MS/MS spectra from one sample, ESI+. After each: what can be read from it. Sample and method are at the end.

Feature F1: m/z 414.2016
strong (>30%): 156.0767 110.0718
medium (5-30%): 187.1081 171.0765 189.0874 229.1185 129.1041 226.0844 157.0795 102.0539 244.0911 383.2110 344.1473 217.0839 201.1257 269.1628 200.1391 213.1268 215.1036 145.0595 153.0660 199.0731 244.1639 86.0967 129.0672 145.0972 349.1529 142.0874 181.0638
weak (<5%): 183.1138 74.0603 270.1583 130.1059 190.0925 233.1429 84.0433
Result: Fragments with one fitting formula: 145.0595 C5H9N2O3+, 102.0539 C4H8NO2+, 86.0967 C5H12N+. Formula candidates: C22H28N3O5+ (score 0.37, explains 87%). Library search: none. Elutes at 2.1 min.

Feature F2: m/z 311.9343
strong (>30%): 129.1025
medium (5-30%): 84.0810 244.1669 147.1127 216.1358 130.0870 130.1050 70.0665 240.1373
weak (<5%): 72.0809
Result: Fragments with one fitting formula: 84.0810 C5H10N+. No formula scored well. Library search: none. Elutes at 2.2 min.

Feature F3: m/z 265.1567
strong (>30%): 120.0809 [C8H10N+] 72.0811 [C4H10N+]
medium (5-30%): 231.1248 [C14H17NO2+•] 166.0866 [C9H12NO2+] 110.0715 116.0707 [C5H10NO2+] 121.0837 86.0963 [C5H12N+]
weak (<5%): 103.0553 70.0639 [C4H8N+]
Result: Ion C14H21N2O3+, likely [M+H]+ of C14H20N2O3; structure open. Class: Carboxylic acids and derivatives. Elutes at 2.2 min.
Ranked candidates for C14H20N2O3 [M+H]+: Valylphenylalanine, CC(C)C(N)C(=O)NC(Cc1ccccc1)C(=O)O (0.10) | other (0.90)

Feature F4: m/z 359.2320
strong (>30%): 183.1136 [C9H15N2O2+] 182.1300 200.1399 [C9H18N3O2+] 138.0918 [C8H12NO+]
medium (5-30%): 155.1186 [C8H15N2O+] 86.0958 [C5H12N+] 83.0610 [C4H7N2+] 84.0444 [C4H6NO+] 132.1011 [C6H14NO2+] 136.0762 [C8H10NO+] 184.1144 129.0660 [C5H9N2O2+] 341.2217 129.1036 101.0719 [C4H9N2O+] 210.1268 [C15H16N+]
weak (<5%): 228.1390 [C15H18NO+] 231.1721
Result: Tentatively Gln-Val-Leu, CC(C)CC(NC(=O)C(NC(=O)C(N)CCC(N)=O)C(C)C)C(=O)O or a related isomer (C16H30N4O5, [M+H]+). Class: Carboxylic acids and derivatives. Elutes at 2.3 min.
Ranked candidates for C16H30N4O5 [M+H]+: Gln-Val-Leu, CC(C)CC(NC(=O)C(NC(=O)C(N)CCC(N)=O)C(C)C)C(=O)O (0.37) | Gln-Val-Ile, CCC(C)C(NC(=O)C(NC(=O)C(N)CCC(N)=O)C(C)C)C(=O)O (0.11) | other (0.52)

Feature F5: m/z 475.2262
strong (>30%): 199.1089 [C9H15N2O3+] 227.1040 [C7H19N2O4S+]
medium (5-30%): 201.1244 [C9H17N2O3+] 150.0589 [C5H12NO2S+] 70.0656 [C4H8N+] 228.1069 326.1730 [C12H28N3O5S+] 200.1125 249.1279 183.1138 [C9H15N2O2+] 229.1195 [C10H17N2O4+] 475.2259 [precursor]
weak (<5%): 102.0552 [C4H8NO2+]
Result: Ion C20H35N4O7S+, likely [M+H]+ of C20H34N4O7S; structure open. Class: Polypeptides. This scan alone may not settle the call. Elutes at 2.4 min.
Ranked candidates for C20H34N4O7S [M+H]+: CSCCC(NC(=O)C(NC(=O)C(CCC(=O)O)NC(=O)C1CCCN1)C(C)C)C(=O)O (in silico) (0.18) | other (0.82)

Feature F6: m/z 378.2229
strong (>30%): 129.1022 110.0709 [C5H8N3+]
medium (5-30%): 84.0801 [C5H10N+] 231.1260 [C14H17NO2+•] 136.0750 [C8H10NO+] 156.0773 [C6H10N3O2+] 284.1743 [C14H24N2O4+•] 266.1614 [C14H22N2O3+•] 226.1544 [C11H20N3O2+] 72.0809 [C4H10N+] 216.1334 [C9H18N3O3+] 130.1061 183.1499 [C10H19N2O+] 86.0945 102.0552 [C4H8NO2+] 120.0807 [C8H10N+] 240.1356 130.0869 [C6H12NO2+] 297.1965
weak (<5%): 155.1184 [C8H15N2O+] 143.1179 [C7H15N2O+] 111.0710 130.0488 [C5H8NO3+] 249.1345 [C11H21O6+] 228.1708 [C11H22N3O2+] 157.0940 203.0846
Result: Best ion formula, uncertain: C16H32N3O7+. This ion alone may not settle the call. Elutes at 2.4 min.

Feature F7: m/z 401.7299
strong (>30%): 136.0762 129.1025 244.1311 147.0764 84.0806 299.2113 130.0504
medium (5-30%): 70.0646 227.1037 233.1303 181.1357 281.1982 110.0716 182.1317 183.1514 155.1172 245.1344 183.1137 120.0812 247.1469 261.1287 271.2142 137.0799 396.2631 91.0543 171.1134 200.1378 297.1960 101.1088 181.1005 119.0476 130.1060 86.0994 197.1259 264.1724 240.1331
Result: Fragments with one fitting formula: 136.0762 C8H10NO+, 120.0812 C8H10N+, 91.0543 C7H7+, 84.0806 C5H10N+, 70.0646 C4H8N+. No formula scored well. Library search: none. Elutes at 2.5 min.

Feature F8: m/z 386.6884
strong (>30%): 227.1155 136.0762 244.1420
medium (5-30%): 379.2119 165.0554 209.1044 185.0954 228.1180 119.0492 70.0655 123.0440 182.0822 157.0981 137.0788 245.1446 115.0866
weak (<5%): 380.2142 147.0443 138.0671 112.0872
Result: Fragments with one fitting formula: 136.0762 C8H10NO+, 115.0866 C5H11N2O+, 70.0655 C4H8N+. No formula scored well. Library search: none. Elutes at 2.5 min.

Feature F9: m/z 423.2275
strong (>30%): 292.1314 [C19H18NO2+] 131.1185 [C6H15N2O+] 86.0967 [C5H12N+] 182.0822 [C12H10N2+•] 136.0761 [C8H10NO+] 247.1096 [C18H15O+] 293.1167 129.1018 208.0976 [C11H14NO3+]
medium (5-30%): 165.0549 [C9H9O3+] 225.1247 [C14H15N3+•] 242.1516 84.0442 [C4H6NO+] 101.0708 [C4H9N2O+] 152.1083 310.1431 [C19H20NO3+] 197.1295 [C10H17N2O2+] 258.1833 246.1275 [C18H16N+] 248.1088 294.1198 132.1212 169.1351 214.1555 [C10H20N3O2+] 183.0841 161.1302 84.0808 [C5H10N+] 137.0797 87.0996 209.1023
weak (<5%): 202.0849 [C12H12NO2+] 216.1352 83.0605 [C4H7N2+] 180.1033
Result: Best ion formula, uncertain: C20H31N4O6+. This scan alone may not settle the call. Elutes at 2.6 min.

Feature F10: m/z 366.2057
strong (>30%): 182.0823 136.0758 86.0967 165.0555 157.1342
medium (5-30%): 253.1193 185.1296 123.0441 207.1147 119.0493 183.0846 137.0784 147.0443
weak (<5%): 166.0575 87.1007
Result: Fragments with one fitting formula: 157.1342 C8H17N2O+, 86.0967 C5H12N+. Formula candidates: C15H32N3O5S+ (score 0.09, explains 91%). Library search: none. Elutes at 2.6 min.

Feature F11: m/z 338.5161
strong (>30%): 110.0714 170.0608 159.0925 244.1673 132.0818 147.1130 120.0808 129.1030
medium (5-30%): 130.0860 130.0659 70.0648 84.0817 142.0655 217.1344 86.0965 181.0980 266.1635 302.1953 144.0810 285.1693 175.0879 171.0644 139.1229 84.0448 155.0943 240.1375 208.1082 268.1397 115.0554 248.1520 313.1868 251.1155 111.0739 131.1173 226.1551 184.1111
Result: Fragments with one fitting formula: 130.0659 C9H8N+, 120.0808 C8H10N+, 86.0965 C5H12N+, 84.0817 C5H10N+, 84.0448 C4H6NO+, 70.0648 C4H8N+. No formula scored well. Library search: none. Elutes at 2.6 min.

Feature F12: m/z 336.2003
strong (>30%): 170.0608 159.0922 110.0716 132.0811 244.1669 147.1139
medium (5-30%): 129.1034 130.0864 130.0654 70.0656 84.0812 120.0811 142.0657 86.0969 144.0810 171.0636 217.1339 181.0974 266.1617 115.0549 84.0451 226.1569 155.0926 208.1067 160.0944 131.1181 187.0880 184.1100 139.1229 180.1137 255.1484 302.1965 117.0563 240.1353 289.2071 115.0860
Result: Fragments with one fitting formula: 144.0810 C10H10N+, 139.1229 C8H15N2+, 132.0811 C9H10N+, 130.0654 C9H8N+, 120.0811 C8H10N+, 115.0860 C5H11N2O+, 115.0549 C9H7+, 86.0969 C5H12N+, 84.0812 C5H10N+, 84.0451 C4H6NO+, 70.0656 C4H8N+. No formula scored well. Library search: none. Elutes at 2.6 min.

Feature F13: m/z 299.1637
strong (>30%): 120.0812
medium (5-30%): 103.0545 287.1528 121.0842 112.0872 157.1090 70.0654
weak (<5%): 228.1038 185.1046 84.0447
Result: Fragments with one fitting formula: 120.0812 C8H10N+, 103.0545 C8H7+, 70.0654 C4H8N+. No formula scored well. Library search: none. Elutes at 2.7 min.

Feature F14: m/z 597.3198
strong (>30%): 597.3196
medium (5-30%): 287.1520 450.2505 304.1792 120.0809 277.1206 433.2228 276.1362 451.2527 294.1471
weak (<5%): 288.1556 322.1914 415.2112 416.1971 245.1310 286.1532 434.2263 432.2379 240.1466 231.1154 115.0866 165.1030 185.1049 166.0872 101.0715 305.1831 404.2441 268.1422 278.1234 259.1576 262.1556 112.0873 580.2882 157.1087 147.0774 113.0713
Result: Fragments with one fitting formula: 120.0809 C8H10N+, 115.0866 C5H11N2O+, 101.0715 C4H9N2O+. No formula scored well. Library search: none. Elutes at 2.7 min.

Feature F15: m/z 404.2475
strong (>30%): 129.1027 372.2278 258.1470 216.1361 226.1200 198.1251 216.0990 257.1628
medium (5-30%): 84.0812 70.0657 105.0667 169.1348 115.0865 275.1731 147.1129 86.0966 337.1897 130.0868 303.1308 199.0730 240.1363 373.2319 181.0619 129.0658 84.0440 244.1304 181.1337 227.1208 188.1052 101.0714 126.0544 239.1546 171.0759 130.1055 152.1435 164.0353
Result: Fragments with one fitting formula: 152.1435 C10H18N+, 130.0868 C6H12NO2+, 115.0865 C5H11N2O+, 101.0714 C4H9N2O+, 86.0966 C5H12N+, 84.0812 C5H10N+, 84.0440 C4H6NO+, 70.0657 C4H8N+. No formula scored well. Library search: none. Elutes at 2.7 min.

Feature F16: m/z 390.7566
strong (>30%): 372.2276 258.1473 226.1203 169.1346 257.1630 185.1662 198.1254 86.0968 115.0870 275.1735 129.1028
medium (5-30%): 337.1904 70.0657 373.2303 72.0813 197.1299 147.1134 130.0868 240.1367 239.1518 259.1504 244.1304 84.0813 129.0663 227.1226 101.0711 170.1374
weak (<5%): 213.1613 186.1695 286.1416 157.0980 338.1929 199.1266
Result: Fragments with one fitting formula: 130.0868 C6H12NO2+, 115.0870 C5H11N2O+, 101.0711 C4H9N2O+, 86.0968 C5H12N+, 84.0813 C5H10N+, 72.0813 C4H10N+, 70.0657 C4H8N+. No formula scored well. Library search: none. Elutes at 2.8 min.

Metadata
Organism: Mus musculus
Instrument: impact
Method: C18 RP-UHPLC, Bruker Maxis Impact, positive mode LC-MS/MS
Keywords: GNPS, Metabolomics, mus musculus
Repository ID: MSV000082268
